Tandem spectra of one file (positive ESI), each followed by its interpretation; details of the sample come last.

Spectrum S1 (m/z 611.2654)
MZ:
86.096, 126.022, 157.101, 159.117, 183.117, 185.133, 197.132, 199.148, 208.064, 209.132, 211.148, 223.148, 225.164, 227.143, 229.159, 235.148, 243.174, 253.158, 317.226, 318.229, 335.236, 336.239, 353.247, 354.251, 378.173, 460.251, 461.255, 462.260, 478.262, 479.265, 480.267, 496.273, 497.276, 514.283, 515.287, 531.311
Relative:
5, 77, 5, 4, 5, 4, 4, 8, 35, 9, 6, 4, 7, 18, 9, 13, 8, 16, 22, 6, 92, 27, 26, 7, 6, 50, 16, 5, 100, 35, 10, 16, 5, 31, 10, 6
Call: C26H47N2O10S2+; most likely C26H43NO10S2 as [M+NH4]+. No structure assigned. Class: Steroids and steroid derivatives. Estimated probability 0.84. RT = 176 s.
Assigned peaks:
  531.311 C26H47N2O7S+ (loss of SO3)
  514.283 C26H44NO7S+ (loss of H3NO3S)
  496.273 C23H46NO6S2+
  243.174 C17H23O+
  229.159 C16H21O+
  227.143 C16H19O+
  225.164 C17H21+
  211.148 C16H19+
  208.064 C7H14NO4S+
  199.148 C15H19+
  197.132 C15H17+
  185.133 C14H17+
  183.117 C14H15+
  157.101 C12H13+
  126.022 C2H8NO3S+
  86.096 C5H12N+

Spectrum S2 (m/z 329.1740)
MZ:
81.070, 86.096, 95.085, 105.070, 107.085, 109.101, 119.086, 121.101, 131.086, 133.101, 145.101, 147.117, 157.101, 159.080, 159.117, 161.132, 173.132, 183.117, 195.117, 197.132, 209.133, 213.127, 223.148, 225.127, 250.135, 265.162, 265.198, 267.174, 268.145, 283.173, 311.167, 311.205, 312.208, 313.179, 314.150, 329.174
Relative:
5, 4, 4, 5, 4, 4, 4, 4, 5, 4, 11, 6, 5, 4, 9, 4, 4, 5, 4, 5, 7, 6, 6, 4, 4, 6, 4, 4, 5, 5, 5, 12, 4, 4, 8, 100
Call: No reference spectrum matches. No formula scored well. Losses from the precursor: C5H8O4 to 197.132, C6H10O4 to 183.117. Small ions: 173.132 C13H17+, 161.132 C12H17+, 159.117 C12H15+, 157.101 C12H13+, 147.117 C11H15+, 145.101 C11H13+, 133.101 C10H13+, 131.086 C10H11+, 121.101 C9H13+, 119.086 C9H11+, 109.101 C8H13+, 107.085 C8H11+, 105.070 C8H9+, 95.085 C7H11+, 86.096 C5H12N+, 81.070 C6H9+. Often a marker: 86.096 (leucine or isoleucine immonium); isomers are possible. RT = 177 s

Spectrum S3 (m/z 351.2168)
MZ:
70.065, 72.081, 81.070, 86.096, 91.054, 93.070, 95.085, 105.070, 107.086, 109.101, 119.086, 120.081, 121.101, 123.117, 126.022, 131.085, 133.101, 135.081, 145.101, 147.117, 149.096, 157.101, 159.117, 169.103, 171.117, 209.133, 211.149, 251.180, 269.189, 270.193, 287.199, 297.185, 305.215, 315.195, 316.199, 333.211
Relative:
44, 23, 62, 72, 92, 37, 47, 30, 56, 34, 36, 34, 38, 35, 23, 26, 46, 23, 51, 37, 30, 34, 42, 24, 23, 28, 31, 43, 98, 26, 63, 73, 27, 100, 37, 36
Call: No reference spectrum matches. No formula scored well. Losses from the precursor: 2 H2O to 315.195, 3 H2O to 297.185, CH2O2 + H2O to 287.199. Small ions: 171.117 C13H15+, 159.117 C12H15+, 157.101 C12H13+, 147.117 C11H15+, 145.101 C11H13+, 133.101 C10H13+, 131.085 C10H11+, 123.117 C9H15+, 121.101 C9H13+, 120.081 C8H10N+, 119.086 C9H11+, 109.101 C8H13+, 107.086 C8H11+, 105.070 C8H9+, 95.085 C7H11+, 93.070 C7H9+, 91.054 C7H7+, 86.096 C5H12N+, 81.070 C6H9+, 72.081 C4H10N+, 70.065 C4H8N+. Often a marker: 120.081 (phenylalanine immonium), 91.054 (benzyl or tropylium), 86.096 (leucine or isoleucine immonium); isomers are possible. RT = 178 s

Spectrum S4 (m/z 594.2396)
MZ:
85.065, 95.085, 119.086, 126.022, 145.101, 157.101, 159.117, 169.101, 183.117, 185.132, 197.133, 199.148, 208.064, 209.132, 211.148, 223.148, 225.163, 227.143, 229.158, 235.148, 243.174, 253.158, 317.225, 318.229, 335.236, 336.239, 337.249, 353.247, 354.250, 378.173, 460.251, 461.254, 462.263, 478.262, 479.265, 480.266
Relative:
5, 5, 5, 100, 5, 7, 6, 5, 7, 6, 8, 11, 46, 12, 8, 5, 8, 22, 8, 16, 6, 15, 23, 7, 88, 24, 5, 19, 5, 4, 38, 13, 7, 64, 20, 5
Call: C26H44NO10S2+; most likely C26H43NO10S2 as [M+H]+. No structure assigned. Class: Steroids and steroid derivatives. Estimated probability 0.75. RT = 178 s.
Assigned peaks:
  378.173 C20H28NO4S+
  353.247 C24H33O2+
  335.236 C24H31O+
  317.225 C24H29+
  253.158 C18H21O+
  243.174 C17H23O+
  235.148 C18H19+
  229.158 C16H21O+
  227.143 C16H19O+
  225.163 C17H21+
  223.148 C17H19+
  211.148 C16H19+
  209.132 C16H17+
  208.064 C7H14NO4S+
  199.148 C15H19+
  197.133 C15H17+
  185.132 C14H17+
  183.117 C14H15+
  169.101 C13H13+
  159.117 C12H15+
  157.101 C12H13+
  145.101 C11H13+
  126.022 C2H8NO3S+
  119.086 C9H11+
  95.085 C7H11+
  85.065 C5H9O+

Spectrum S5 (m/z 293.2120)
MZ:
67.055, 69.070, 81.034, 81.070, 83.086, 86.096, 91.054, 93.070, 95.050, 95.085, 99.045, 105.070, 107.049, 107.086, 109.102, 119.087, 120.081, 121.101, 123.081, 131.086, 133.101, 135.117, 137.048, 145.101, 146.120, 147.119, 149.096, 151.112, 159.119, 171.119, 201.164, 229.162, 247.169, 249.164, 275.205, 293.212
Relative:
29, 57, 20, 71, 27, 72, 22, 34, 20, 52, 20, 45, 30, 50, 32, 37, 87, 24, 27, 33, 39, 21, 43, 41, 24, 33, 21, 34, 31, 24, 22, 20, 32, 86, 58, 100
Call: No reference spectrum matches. No formula scored well. Small ions: 145.101 C11H13+, 135.117 C10H15+, 133.101 C10H13+, 131.086 C10H11+, 121.101 C9H13+, 109.102 C8H13+, 107.086 C8H11+, 105.070 C8H9+, 99.045 C5H7O2+, 95.085 C7H11+, 95.050 C6H7O+, 93.070 C7H9+, 91.054 C7H7+, 86.096 C5H12N+, 83.086 C6H11+, 81.070 C6H9+, 81.034 C5H5O+, 69.070 C5H9+, 67.055 C5H7+. Often a marker: 91.054 (benzyl or tropylium), 86.096 (leucine or isoleucine immonium); isomers are possible. RT = 178 s

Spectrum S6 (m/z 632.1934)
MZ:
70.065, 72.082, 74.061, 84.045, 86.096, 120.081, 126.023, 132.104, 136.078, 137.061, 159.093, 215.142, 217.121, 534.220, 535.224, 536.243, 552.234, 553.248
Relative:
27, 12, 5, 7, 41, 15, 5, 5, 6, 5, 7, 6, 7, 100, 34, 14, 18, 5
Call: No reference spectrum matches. No formula scored well. Losses from the precursor: H3PO4 to 534.220. Small ions: 120.081 C8H10N+, 86.096 C5H12N+, 84.045 C4H6NO+, 74.061 C3H8NO+, 72.082 C4H10N+, 70.065 C4H8N+. Often a marker: 120.081 (phenylalanine immonium), 86.096 (leucine or isoleucine immonium), 70.065 (proline immonium); isomers are possible. RT = 178 s

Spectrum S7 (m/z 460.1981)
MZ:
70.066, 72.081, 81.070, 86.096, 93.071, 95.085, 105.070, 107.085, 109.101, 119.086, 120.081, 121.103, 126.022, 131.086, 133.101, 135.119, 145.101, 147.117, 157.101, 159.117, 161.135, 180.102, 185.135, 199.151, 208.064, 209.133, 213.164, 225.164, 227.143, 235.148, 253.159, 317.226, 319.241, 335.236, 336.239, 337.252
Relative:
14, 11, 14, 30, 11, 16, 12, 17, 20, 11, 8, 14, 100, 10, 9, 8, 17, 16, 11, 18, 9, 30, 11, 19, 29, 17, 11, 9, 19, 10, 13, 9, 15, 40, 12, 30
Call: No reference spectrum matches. No formula scored well. Small ions: 159.117 C12H15+, 157.101 C12H13+, 147.117 C11H15+, 145.101 C11H13+, 133.101 C10H13+, 131.086 C10H11+, 120.081 C8H10N+, 119.086 C9H11+, 109.101 C8H13+, 107.085 C8H11+, 105.070 C8H9+, 95.085 C7H11+, 93.071 C7H9+, 86.096 C5H12N+, 81.070 C6H9+, 72.081 C4H10N+, 70.066 C4H8N+. Often a marker: 86.096 (leucine or isoleucine immonium); isomers are possible. RT = 178 s

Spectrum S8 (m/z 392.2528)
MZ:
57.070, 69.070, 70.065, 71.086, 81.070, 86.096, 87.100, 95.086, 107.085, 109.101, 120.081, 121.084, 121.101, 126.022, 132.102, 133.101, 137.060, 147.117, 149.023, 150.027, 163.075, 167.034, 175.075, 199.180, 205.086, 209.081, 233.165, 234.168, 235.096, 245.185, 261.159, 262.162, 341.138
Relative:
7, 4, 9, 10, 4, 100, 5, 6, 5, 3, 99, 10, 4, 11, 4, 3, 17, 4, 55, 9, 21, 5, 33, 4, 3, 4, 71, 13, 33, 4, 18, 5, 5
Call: Tentatively Leu-Phe-Ile, CCC(C)C(NC(=O)C(Cc1ccccc1)NC(=O)C(N)CC(C)C)C(=O)O or a related isomer (C21H33N3O4, [M+H]+). Estimated probability 0.52. RT = 179 s.
Assigned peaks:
  261.159 C15H21N2O2+
  245.185 C12H25N2O3+
  235.096 C13H15O4+
  233.165 C14H21N2O+
  199.180 C11H23N2O+
  175.075 C11H11O2+
  167.034 C8H7O4+
  163.075 C10H11O2+
  149.023 C8H5O3+
  137.060 C8H9O2+
  121.101 C9H13+
  120.081 C8H10N+
  107.085 C8H11+
  95.086 C7H11+
  86.096 C5H12N+
  81.070 C6H9+
  71.086 C5H11+
  70.065 C4H8N+
  57.070 C4H9+
Ranked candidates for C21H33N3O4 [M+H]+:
  Ile-Phe-Ile, CCC(C)C(N)C(=O)NC(Cc1ccccc1)C(=O)NC(C(=O)O)C(C)CC: 9%
  Leu-Phe-Ile, CCC(C)C(NC(=O)C(Cc1ccccc1)NC(=O)C(N)CC(C)C)C(=O)O: 7%
  Leu-Phe-Leu, CC(C)CC(N)C(=O)NC(Cc1ccccc1)C(=O)NC(CC(C)C)C(=O)O: 5%
  Ile-Phe-Leu, CCC(C)C(N)C(=O)NC(Cc1ccccc1)C(=O)NC(CC(C)C)C(=O)O: 3%
  none of these: 76%

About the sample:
Organism: Mus musculus
Instrument: Q-Exactive
Preparation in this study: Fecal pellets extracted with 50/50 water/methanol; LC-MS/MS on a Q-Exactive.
Treatment: room air control
Extract: 50/50 water/methanol
Latitude and longitude as deposited: 32.84 N, 117.26 W
Medium: high-fat diet
Cage: 3
Dose: 8 weeks
Time: collection 5
Genotype: LDLR knockout
Material: feces
Setting: On counter
Data set: Mouse Fecal Metabolites
